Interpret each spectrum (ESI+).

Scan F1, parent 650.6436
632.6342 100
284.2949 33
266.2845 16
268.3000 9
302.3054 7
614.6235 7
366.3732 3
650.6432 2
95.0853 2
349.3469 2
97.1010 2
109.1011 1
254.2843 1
A weak lead: Cer 42:1;O2, C42H83NO3, [M+H]+. (p = 0.67). Retention time: 64.4 min.
Peak formulas, by exact mass: m/z 266.2845 C18H36N+ | m/z 268.3000 C18H38N+ | m/z 284.2949 C18H38NO+ | m/z 302.3054 C18H40NO2+ | m/z 614.6235 C42H80NO+ loss of 2 H2O | m/z 632.6342 C42H82NO2+ loss of H2O | m/z 650.6432 C42H84NO3+ (precursor)

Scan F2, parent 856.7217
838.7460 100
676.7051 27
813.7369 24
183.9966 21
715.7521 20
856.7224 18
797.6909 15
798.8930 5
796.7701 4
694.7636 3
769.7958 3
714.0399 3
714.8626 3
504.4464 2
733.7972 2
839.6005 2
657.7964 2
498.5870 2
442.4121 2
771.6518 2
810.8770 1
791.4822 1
Tentative composition C50H98NO9+. A better scan would help confirm this. Much of the strong signal is not assigned to this ion. Retention time: 64.5 min.

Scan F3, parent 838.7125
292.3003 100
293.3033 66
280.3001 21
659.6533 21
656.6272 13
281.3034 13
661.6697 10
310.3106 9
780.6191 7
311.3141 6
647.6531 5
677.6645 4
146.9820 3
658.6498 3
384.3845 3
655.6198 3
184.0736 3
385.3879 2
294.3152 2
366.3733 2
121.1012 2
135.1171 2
A weak lead: HexCer 44:2;O2, C50H95NO8, [M+H]+. (p = 0.58). Retention time: 64.5 min.
Peak formulas, by exact mass: m/z 280.3001 C19H38N+ | m/z 292.3003 C20H38N+ | m/z 310.3106 C20H40NO+ | m/z 656.6272 C48H80+•

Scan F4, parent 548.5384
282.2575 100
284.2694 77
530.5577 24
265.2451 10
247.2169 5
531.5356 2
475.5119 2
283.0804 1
Ion formula C36H70NO2+; adduct and structure open. A better scan would help confirm this. Retention time: 64.7 min.

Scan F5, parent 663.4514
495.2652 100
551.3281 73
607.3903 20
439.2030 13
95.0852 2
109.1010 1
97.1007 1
Likely Tris(2,4-di-tert-butylphenyl)phosphate, CC(C)(C)c1ccc(OP(=O)(Oc2ccc(C(C)(C)C)cc2C(C)(C)C)Oc2ccc(C(C)(C)C)cc2C(C)(C)C)c(C(C)(C)C)c1 or a close isomer (C42H63O4P, [M+H]+). Likely class: Organic phosphoric acids and derivatives. (p = 0.75). Retention time: 64.7 min.
Peak formulas, by exact mass: m/z 439.2030 C26H32O4P+ | m/z 495.2652 C30H40O4P+ | m/z 551.3281 C34H48O4P+ | m/z 607.3903 C38H56O4P+ loss of C4H8
Chance of each structure for C42H63O4P [M+H]+: Tris(2,4-di-tert-butylphenyl)phosphate, CC(C)(C)c1ccc(OP(=O)(Oc2ccc(C(C)(C)C)cc2C(C)(C)C)Oc2ccc(C(C)(C)C)cc2C(C)(C)C)c(C(C)(C)C)c1, p=0.40 | tris(3,5-ditert-butylphenyl) phosphate, CC(C)(C)c1cc(OP(=O)(Oc2cc(C(C)(C)C)cc(C(C)(C)C)c2)Oc2cc(C(C)(C)C)cc(C(C)(C)C)c2)cc(C(C)(C)C)c1, p=0.04 | other, p=0.56

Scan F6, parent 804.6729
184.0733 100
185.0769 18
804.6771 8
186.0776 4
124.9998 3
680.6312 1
A weak lead: PC O-38:1, C46H92NO7P, [M+H]+. The selected precursor is its M+2 isotope peak. (p = 0.58). Retention time: 64.8 min.

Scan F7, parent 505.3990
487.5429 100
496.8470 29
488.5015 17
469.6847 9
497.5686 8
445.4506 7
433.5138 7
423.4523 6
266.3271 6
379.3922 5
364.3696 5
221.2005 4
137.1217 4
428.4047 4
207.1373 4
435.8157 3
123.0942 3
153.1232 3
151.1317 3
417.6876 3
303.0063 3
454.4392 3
Tentative composition C30H53N2O4+. A better scan would help confirm this. Retention time: 64.8 min.

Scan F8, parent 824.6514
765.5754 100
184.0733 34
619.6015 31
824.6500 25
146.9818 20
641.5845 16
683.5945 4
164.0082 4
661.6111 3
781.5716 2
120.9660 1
Tentative composition C46H92NNaO7P+. Likely class: Glycerophospholipids. (p = 0.64). Retention time: 64.8 min.
Peak formulas, by exact mass: m/z 146.9818 C2H5NaO4P+ | m/z 765.5754 C43H83NaO7P+ loss of C3H9N | m/z 824.6500 C46H92NNaO7P+ (precursor)

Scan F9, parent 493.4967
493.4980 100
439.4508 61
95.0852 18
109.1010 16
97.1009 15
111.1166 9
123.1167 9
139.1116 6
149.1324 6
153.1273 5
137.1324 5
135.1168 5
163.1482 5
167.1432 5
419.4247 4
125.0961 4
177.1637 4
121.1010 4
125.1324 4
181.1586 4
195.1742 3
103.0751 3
Tentative composition C33H65O2+. A better scan would help confirm this. (p = 0.72). Retention time: 64.9 min.
Peak formulas, by exact mass: m/z 95.0852 C7H11+ | m/z 97.1009 C7H13+ | m/z 103.0751 C5H11O2+ | m/z 109.1010 C8H13+ | m/z 111.1166 C8H15+ | m/z 121.1010 C9H13+ | m/z 123.1167 C9H15+ | m/z 125.0961 C8H13O+ | m/z 125.1324 C9H17+ | m/z 135.1168 C10H15+ | m/z 137.1324 C10H17+ | m/z 139.1116 C9H15O+ | m/z 149.1324 C11H17+ | m/z 153.1273 C10H17O+ | m/z 163.1482 C12H19+ | m/z 167.1432 C11H19O+ | m/z 177.1637 C13H21+ | m/z 181.1586 C12H21O+ | m/z 195.1742 C13H23O+ | m/z 419.4247 C29H55O+ loss of C4H10O | m/z 439.4508 C29H59O2+ loss of C4H6 | m/z 493.4980 C33H65O2+ (precursor)

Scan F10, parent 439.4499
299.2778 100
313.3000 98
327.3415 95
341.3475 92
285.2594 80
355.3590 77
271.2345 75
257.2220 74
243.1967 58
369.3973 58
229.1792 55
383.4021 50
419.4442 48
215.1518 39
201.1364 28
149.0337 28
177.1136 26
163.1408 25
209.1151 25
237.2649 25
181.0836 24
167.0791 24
Tentative composition C29H59O2+. A better scan would help confirm this. Much of the strong signal is not assigned to this ion. Retention time: 64.9 min.

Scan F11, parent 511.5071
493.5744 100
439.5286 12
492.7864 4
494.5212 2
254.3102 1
Ion formula C33H67O3+; adduct and structure open. A better scan would help confirm this. Much of the strong signal is not assigned to this ion. Retention time: 64.9 min.

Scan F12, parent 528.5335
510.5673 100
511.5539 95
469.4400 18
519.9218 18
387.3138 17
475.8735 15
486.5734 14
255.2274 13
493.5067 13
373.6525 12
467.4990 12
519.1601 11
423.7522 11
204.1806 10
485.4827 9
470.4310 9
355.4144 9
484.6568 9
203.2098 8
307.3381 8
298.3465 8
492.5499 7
Tentative composition C33H70NO3+. A better scan would help confirm this. Much of the strong signal is not assigned to this ion. Retention time: 64.9 min.

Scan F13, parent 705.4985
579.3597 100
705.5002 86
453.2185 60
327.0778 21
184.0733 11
Tentative composition C45H70O4P+. A better scan would help confirm this. (p = 0.71). Retention time: 64.9 min.
Peak formulas, by exact mass: m/z 327.0778 C18H16O4P+ | m/z 453.2185 C27H34O4P+ | m/z 579.3597 C36H52O4P+ | m/z 705.5002 C45H70O4P+ (precursor)
Chance of each structure for C45H69O4P [M+H]+: tris(4-nonylphenyl) phosphate, CCCCCCCCCc1ccc(OP(=O)(Oc2ccc(CCCCCCCCC)cc2)Oc2ccc(CCCCCCCCC)cc2)cc1, p=0.05 | tris(2-nonylphenyl) phosphate, CCCCCCCCCc1ccccc1OP(=O)(Oc1ccccc1CCCCCCCCC)Oc1ccccc1CCCCCCCCC, p=0.05 | other, p=0.90

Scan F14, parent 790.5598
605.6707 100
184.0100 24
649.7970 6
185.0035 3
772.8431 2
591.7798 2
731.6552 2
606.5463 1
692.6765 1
Ion formula C42H81NO10P+; adduct and structure open. A better scan would help confirm this. Much of the strong signal is not assigned to this ion. Retention time: 65.0 min.

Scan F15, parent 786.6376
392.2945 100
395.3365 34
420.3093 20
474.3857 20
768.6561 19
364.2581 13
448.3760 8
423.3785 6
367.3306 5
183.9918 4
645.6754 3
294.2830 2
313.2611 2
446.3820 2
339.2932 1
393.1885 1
Tentative composition C45H89NO7P+. A better scan would help confirm this. (p = 0.70). Retention time: 65.1 min.
Peak formulas, by exact mass: m/z 392.2945 C27H38NO+ | m/z 420.3093 C25H42NO4+

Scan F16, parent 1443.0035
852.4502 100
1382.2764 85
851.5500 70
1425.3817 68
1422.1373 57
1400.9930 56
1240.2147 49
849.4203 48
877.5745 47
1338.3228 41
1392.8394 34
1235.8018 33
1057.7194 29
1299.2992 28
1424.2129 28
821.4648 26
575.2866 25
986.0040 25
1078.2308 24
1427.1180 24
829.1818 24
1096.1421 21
Tentative composition C79H146NO17P2+. Much of the strong signal is not assigned to this ion. Retention time: 65.1 min.

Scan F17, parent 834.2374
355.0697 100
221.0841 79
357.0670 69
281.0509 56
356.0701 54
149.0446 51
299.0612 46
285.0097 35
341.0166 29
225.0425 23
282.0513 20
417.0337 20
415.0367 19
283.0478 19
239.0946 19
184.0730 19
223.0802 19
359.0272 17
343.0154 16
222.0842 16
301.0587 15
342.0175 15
Low-mass fragments fit 149.0446 C5H9O5+. Retention time: 65.2 min.

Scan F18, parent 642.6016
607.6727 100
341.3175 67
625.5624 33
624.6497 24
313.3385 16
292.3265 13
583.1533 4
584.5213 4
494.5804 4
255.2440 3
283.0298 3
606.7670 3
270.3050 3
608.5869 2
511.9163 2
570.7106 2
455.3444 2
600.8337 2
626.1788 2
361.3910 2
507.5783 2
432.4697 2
Tentative composition C39H80NO5+. A better scan would help confirm this. Retention time: 65.2 min.

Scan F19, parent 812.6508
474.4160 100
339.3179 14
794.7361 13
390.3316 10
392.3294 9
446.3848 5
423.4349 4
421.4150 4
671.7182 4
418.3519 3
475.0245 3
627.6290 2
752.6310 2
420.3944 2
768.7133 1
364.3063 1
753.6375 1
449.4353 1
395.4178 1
Ion formula C47H91NO7P+; adduct and structure open. A better scan would help confirm this. Retention time: 65.3 min.

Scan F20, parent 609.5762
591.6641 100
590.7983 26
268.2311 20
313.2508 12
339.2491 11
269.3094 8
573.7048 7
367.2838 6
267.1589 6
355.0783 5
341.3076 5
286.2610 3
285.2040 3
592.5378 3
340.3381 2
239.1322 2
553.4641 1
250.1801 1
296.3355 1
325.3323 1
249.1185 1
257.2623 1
Likely inorganic or metal-containing ion. A better scan would help confirm this. (p = 0.76). Retention time: 65.4 min.

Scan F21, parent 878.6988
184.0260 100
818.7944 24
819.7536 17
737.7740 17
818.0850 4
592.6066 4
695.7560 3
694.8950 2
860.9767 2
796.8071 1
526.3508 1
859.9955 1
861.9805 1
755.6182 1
Tentative composition C52H97NO7P+. A better scan would help confirm this. Much of the strong signal is not assigned to this ion. Retention time: 65.5 min.

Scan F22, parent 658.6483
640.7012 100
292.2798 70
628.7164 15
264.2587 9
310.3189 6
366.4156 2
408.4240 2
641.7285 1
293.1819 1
Ion formula C44H84NO2+; adduct and structure open. A better scan would help confirm this. Much of the strong signal is not assigned to this ion. Retention time: 65.5 min.

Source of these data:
Organism: Homo sapiens
MS platform: LTQ Orbitrap Velos
Run details: time: 3 hours; method: lipidomics, positive mode; material: Calu-3 2B4 cells; treatment: icMERS-CoV infection
Project: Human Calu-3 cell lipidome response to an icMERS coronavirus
